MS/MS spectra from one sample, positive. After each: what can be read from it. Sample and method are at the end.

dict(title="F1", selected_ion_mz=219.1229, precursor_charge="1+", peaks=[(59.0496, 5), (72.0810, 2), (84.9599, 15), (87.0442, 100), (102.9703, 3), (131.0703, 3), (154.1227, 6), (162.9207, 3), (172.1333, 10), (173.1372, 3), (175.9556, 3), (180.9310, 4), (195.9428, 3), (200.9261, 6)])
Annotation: Best ion formula, uncertain: C10H19O5+. This scan alone may not settle the call. RT = 59 s.
Peaks:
- m/z 59.0496 C3H7O+
- m/z 87.0442 C4H7O2+

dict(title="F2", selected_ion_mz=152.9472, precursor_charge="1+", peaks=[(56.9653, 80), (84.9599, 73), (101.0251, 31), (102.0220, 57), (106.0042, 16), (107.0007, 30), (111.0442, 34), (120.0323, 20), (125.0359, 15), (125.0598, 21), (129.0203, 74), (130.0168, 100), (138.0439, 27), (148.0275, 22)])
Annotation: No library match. No formula scored well. RT = 66 s

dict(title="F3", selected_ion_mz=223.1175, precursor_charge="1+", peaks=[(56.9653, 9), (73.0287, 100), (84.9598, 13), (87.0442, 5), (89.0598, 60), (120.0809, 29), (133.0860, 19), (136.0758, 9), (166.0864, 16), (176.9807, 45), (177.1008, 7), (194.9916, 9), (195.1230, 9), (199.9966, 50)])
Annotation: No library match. No formula scored well. Fragments with one fitting formula: 136.0758 C8H10NO+, 120.0809 C8H10N+, 89.0598 C4H9O2+, 73.0287 C3H5O2+. Often a marker: 120.0809 (phenylalanine immonium), 89.0598 (polyethylene glycol unit); isomers are possible. RT = 60 s

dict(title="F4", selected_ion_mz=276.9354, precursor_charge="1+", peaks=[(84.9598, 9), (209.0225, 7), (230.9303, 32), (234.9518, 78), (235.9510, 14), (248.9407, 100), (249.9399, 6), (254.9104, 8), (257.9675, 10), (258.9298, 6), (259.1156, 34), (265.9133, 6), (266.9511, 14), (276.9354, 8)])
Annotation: Reads as inorganic or metal-containing ion. RT = 73 s

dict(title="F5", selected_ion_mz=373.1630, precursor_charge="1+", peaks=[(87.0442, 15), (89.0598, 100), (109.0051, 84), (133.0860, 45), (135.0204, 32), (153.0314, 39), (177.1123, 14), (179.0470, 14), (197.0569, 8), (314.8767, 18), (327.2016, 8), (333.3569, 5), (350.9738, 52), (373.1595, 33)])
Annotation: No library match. No formula scored well. Fragments with one fitting formula: 89.0598 C4H9O2+, 87.0442 C4H7O2+. Often a marker: 89.0598 (polyethylene glycol unit); isomers are possible. RT = 72 s

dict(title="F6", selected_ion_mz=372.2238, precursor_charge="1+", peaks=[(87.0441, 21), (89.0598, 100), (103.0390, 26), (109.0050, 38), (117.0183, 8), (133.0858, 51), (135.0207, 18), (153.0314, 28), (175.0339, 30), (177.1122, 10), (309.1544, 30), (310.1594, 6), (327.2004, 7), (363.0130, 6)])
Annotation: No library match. No formula scored well. Fragments with one fitting formula: 117.0183 C4H5O4+, 103.0390 C4H7O3+, 89.0598 C4H9O2+, 87.0441 C4H7O2+. Often a marker: 89.0598 (polyethylene glycol unit); isomers are possible. RT = 62 s

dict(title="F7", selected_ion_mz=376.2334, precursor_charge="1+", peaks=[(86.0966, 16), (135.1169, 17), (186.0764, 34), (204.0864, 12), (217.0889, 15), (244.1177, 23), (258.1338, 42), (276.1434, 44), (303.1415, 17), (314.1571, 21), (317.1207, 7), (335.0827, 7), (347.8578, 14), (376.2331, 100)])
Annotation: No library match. Tentative formulas, best first: C18H34NO7+, score 0.20. Fragments with one fitting formula: 135.1169 C10H15+, 86.0966 C5H12N+. Often a marker: 86.0966 (leucine or isoleucine immonium); isomers are possible. RT = 60 s

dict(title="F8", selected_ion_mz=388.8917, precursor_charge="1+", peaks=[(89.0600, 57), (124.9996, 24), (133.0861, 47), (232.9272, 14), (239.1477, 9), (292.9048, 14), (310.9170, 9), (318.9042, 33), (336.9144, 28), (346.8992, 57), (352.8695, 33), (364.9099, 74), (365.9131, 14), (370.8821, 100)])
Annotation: Reads as inorganic or metal-containing ion. RT = 70 s

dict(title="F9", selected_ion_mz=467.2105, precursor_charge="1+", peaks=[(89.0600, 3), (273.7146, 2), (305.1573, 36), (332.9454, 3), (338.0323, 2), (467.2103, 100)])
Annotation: Best ion formula, uncertain: C18H36NaO12+. RT = 60 s.
Peaks:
- m/z 89.0600 C4H9O2+
- m/z 305.1573 C12H26NaO7+
- m/z 467.2103 C18H36NaO12+ precursor

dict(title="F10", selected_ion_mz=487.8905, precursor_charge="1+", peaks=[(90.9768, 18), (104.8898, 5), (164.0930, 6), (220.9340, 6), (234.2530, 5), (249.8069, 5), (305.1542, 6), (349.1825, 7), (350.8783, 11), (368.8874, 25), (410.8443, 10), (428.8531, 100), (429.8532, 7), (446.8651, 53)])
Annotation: Reads as inorganic or metal-containing ion. RT = 61 s

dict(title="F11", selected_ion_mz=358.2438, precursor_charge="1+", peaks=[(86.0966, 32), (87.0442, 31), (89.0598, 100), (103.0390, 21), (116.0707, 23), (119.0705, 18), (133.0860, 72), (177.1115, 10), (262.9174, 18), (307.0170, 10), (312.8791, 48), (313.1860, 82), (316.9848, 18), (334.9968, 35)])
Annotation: Best ion formula, uncertain: C15H36NO8+. This scan alone may not settle the call. RT = 64 s.
Peaks:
- m/z 87.0442 C4H7O2+
- m/z 89.0598 C4H9O2+
- m/z 103.0390 C4H7O3+
- m/z 119.0705 C5H11O3+
- m/z 177.1115 C8H17O4+
- m/z 313.1860 C13H29O8+ (loss of C2H7N)

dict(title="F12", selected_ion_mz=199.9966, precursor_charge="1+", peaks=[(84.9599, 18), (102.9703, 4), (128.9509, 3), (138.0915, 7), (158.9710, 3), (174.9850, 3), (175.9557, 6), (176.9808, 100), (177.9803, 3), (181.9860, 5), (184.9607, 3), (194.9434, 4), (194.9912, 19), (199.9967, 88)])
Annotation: Reads as inorganic or metal-containing ion. RT = 72 s

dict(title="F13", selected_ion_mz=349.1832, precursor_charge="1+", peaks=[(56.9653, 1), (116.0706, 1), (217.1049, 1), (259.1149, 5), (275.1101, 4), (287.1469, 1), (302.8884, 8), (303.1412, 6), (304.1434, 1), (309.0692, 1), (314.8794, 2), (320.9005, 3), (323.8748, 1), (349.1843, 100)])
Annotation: Best ion formula, uncertain: C14H30NaO8+. RT = 67 s.
Possible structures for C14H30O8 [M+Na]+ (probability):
- CCOOCC(COCCO)(COCCOC)COOCC 5%
- heptaethylene glycol, OCCOCCOCCOCCOCCOCCOCCO 4%
- OCCCOCC(COCCO)(COCCO)COCCO (in silico) 3%
- none of these 88%
Peaks:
- m/z 217.1049 C8H18NaO5+
- m/z 259.1149 C10H20NaO6+ (loss of C4H10O2)
- m/z 275.1101 C10H20NaO7+ (loss of C4H10O)
- m/z 287.1469 C12H24NaO6+ (loss of C2H6O2)
- m/z 303.1412 C12H24NaO7+ (loss of C2H6O)
- m/z 349.1843 C14H30NaO8+ precursor

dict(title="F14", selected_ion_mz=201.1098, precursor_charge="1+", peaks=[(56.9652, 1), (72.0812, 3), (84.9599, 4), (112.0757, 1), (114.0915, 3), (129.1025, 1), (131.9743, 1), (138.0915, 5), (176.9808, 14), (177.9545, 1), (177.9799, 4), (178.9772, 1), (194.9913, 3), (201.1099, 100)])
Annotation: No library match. No formula scored well. Fragments with one fitting formula: 129.1025 C6H13N2O+, 72.0812 C4H10N+. RT = 65 s

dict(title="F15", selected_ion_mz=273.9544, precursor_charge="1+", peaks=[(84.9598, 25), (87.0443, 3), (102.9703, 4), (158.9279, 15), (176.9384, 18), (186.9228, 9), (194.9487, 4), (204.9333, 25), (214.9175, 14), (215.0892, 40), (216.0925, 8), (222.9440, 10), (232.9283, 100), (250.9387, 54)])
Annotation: Reads as inorganic or metal-containing ion. RT = 63 s

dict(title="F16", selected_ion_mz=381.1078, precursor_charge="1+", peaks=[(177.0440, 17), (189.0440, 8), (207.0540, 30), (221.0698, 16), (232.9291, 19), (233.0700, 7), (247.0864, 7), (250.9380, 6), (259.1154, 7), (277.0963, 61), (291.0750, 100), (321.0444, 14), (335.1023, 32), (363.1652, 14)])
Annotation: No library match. Tentative formulas, best first: C12H21N4O8S+, score 0.29. Precursor loses CH2O2 to 335.1023. RT = 72 s

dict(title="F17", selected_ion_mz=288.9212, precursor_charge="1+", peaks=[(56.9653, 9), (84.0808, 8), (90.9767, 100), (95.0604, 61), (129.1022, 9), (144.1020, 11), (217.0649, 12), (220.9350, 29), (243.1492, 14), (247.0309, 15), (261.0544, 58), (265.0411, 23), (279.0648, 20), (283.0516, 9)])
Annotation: Reads as inorganic or metal-containing ion. This scan alone may not settle the call. RT = 63 s

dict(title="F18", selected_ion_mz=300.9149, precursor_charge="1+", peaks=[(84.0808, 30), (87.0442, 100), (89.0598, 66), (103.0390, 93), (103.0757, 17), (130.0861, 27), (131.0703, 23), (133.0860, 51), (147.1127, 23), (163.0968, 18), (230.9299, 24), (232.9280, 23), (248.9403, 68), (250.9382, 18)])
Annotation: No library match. No formula scored well. Fragments with one fitting formula: 89.0598 C4H9O2+, 87.0442 C4H7O2+, 84.0808 C5H10N+. Often a marker: 89.0598 (polyethylene glycol unit), 84.0808 (lysine or pipecolate immonium); isomers are possible. RT = 68 s

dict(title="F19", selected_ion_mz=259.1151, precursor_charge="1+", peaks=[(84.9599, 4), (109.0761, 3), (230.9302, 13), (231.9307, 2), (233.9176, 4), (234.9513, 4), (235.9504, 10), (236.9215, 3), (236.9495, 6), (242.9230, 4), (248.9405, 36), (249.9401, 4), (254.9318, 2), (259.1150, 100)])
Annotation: Reads as inorganic or metal-containing ion. RT = 68 s

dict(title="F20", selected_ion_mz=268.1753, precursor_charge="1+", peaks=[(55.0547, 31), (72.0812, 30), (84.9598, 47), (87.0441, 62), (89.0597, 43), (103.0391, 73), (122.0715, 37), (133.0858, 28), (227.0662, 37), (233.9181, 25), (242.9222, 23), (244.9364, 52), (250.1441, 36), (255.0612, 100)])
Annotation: Best ion formula, uncertain: C11H26NO6+. This spectrum alone may not be enough to confirm it. RT = 60 s

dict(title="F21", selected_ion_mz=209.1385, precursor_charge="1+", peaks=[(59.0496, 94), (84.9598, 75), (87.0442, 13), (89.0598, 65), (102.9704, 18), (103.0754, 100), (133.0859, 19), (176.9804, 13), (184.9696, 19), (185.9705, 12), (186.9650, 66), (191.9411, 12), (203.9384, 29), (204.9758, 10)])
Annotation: Likely COCCOCCOCCOCCO (C9H20O5, [M+H]+). RT = 64 s.
Possible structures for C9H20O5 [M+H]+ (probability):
- COCCOCCOCCOCCO 73%
- none of these 27%
Peaks:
- m/z 59.0496 C3H7O+
- m/z 87.0442 C4H7O2+
- m/z 89.0598 C4H9O2+
- m/z 103.0754 C5H11O2+ (*CCOCCOC)

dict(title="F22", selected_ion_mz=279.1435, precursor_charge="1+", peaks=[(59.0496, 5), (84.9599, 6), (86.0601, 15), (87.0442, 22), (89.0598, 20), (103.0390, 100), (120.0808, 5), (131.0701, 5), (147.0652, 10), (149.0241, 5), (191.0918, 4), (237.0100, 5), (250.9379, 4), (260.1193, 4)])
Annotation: Best ion formula, uncertain: C12H23O7+. RT = 69 s.
Possible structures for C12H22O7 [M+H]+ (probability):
- 1,4,7,10,13,16-hexaoxacyclooctadecan-2-one, O=C1COCCOCCOCCOCCOCCO1 43%
- none of these 57%
Peaks:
- m/z 59.0496 C3H7O+
- m/z 87.0442 C4H7O2+
- m/z 89.0598 C4H9O2+
- m/z 103.0390 C4H7O3+
- m/z 131.0701 C6H11O3+
- m/z 147.0652 C6H11O4+
- m/z 149.0241 C8H5O3+
- m/z 191.0918 C8H15O5+ (loss of C4H8O2)

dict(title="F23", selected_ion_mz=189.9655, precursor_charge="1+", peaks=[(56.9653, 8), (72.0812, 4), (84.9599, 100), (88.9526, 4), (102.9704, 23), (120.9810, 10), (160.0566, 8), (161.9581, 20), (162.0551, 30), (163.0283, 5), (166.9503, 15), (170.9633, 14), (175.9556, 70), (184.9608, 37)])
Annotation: Reads as inorganic or metal-containing ion. RT = 70 s

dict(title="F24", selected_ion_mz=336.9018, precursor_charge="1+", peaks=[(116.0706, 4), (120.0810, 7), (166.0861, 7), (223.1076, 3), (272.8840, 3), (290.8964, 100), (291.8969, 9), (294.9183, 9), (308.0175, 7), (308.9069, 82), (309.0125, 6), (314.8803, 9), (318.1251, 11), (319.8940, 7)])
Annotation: Reads as inorganic or metal-containing ion. RT = 70 s

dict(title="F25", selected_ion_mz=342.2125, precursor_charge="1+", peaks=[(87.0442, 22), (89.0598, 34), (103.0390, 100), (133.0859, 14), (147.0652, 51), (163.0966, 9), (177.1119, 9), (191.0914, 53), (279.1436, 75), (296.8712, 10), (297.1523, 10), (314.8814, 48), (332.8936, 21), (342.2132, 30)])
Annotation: Likely formula C14H28O8 ([M+NH4]+, ion C14H32NO8+). RT = 68 s.
Possible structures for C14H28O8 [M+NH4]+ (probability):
- CCOC(=O)COCCOCCOCCOCCOCCO 7%
- CCOC(COCCOCCOCCOCC(=O)O)OCC (in silico) 5%
- none of these 88%
Peaks:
- m/z 87.0442 C4H7O2+
- m/z 89.0598 C4H9O2+
- m/z 103.0390 C4H7O3+
- m/z 147.0652 C6H11O4+
- m/z 163.0966 C7H15O4+
- m/z 177.1119 C8H17O4+
- m/z 279.1436 C12H23O7+ (loss of C2H9NO)
- m/z 342.2132 C14H32NO8+ precursor

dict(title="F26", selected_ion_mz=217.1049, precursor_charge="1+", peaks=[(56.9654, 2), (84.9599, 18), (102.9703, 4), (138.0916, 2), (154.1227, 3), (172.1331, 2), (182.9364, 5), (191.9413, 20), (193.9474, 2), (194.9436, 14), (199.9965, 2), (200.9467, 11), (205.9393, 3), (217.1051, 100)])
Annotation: Reads as inorganic or metal-containing ion. RT = 64 s

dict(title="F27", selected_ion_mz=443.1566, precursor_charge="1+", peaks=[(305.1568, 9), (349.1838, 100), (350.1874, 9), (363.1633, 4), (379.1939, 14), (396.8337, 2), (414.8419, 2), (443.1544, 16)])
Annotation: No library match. Tentative formulas, best first: C16H28N4NaO7S+, score 0.08. RT = 66 s

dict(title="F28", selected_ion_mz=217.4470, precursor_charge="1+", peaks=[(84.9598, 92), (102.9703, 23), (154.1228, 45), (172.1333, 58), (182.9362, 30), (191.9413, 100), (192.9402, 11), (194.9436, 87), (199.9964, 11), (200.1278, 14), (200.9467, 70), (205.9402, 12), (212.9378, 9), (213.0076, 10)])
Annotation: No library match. No formula scored well. RT = 71 s

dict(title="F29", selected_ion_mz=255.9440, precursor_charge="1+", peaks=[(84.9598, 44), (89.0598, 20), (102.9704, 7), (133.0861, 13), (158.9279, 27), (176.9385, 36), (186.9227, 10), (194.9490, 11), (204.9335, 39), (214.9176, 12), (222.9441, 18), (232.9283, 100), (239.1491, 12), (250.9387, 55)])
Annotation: Reads as inorganic or metal-containing ion. RT = 63 s

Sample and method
Organism or sample type: Homo sapiens
MS platform: Q Exactive
Study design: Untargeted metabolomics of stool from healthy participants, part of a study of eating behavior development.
Method: C18 RP-UHPLC, Q Exactive, positive mode
Clinical group: healthy
Extract: ethanol-water (9:1)
Material: stool
Study: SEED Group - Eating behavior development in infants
